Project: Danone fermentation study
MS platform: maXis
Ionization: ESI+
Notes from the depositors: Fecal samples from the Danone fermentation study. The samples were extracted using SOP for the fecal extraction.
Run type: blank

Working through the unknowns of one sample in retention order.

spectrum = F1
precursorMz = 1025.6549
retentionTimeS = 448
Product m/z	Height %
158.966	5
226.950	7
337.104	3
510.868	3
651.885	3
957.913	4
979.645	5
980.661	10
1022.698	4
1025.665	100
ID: Precursor loses CH2O2 to 979.645.

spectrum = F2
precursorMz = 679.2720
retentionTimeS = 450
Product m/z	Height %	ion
226.948	11
337.106	62
338.073	14
338.111	22
365.063	8	C18H14NaO7+
365.137	100
366.143	11	C20H23NaO5+•
367.140	14
445.055	8
677.411	12
ID: Ion formula probably C35H44NaO12+. Estimated probability 0.63.

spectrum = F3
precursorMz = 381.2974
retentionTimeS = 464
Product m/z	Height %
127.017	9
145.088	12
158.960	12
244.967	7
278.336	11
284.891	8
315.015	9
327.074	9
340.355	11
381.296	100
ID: Ion formula probably C21H42NaO4+. Another ion of the same compound would help confirm this.

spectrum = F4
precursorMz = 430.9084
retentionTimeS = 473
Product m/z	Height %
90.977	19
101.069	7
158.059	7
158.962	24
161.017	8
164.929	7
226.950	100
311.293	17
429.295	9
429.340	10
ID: Likely inorganic or metal-containing ion. Estimated probability 0.80.

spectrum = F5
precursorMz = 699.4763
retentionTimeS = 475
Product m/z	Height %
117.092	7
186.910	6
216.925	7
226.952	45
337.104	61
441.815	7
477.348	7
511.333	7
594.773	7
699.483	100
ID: Ion formula probably C40H68NaO8+. Another ion of the same compound would help confirm this.

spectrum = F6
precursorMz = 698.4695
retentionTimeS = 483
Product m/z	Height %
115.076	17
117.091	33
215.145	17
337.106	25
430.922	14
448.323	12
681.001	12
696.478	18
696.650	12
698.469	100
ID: Low-mass fragments fit 117.091 C6H13O2+.

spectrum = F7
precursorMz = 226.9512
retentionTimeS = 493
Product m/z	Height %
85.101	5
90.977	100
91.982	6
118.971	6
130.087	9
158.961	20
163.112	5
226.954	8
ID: Likely salt cluster ion: C3HO4F3Na3+. Estimated probability 0.97.

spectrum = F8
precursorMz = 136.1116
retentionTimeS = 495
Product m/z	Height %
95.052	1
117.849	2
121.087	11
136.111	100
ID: Ion formula C9H14N+; adduct and structure open.

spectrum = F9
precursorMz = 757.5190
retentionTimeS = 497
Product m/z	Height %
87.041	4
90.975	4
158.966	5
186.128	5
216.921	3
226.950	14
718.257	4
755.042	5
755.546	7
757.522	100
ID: No annotation.

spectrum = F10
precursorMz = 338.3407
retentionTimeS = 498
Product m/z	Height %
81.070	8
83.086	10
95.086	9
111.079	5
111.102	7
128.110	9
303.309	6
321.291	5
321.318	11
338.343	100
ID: Ion formula probably C22H44NO+.

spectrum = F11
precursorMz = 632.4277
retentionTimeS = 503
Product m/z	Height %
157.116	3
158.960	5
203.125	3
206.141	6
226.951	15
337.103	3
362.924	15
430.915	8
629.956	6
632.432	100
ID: Ion formula probably C33H63NO8P+. A better scan would help confirm this.

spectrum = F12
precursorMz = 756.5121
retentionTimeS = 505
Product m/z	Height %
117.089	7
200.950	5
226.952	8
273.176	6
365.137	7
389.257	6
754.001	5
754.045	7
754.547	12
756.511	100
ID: Ion formula probably C41H75NO9P+. A better scan would help confirm this.

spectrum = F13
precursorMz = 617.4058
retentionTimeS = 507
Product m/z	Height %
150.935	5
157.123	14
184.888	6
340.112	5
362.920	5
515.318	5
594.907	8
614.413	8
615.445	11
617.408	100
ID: Ion formula probably C36H57O8+. A better scan would help confirm this.

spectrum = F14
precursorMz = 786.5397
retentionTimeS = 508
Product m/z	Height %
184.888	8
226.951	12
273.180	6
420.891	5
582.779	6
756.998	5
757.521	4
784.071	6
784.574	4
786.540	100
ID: Ion formula probably C46H77NO7P+. A better scan would help confirm this.

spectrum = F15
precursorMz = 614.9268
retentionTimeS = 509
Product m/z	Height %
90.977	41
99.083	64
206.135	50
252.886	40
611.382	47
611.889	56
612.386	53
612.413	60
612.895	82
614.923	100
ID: Likely inorganic or metal-containing ion. Estimated probability 0.65.
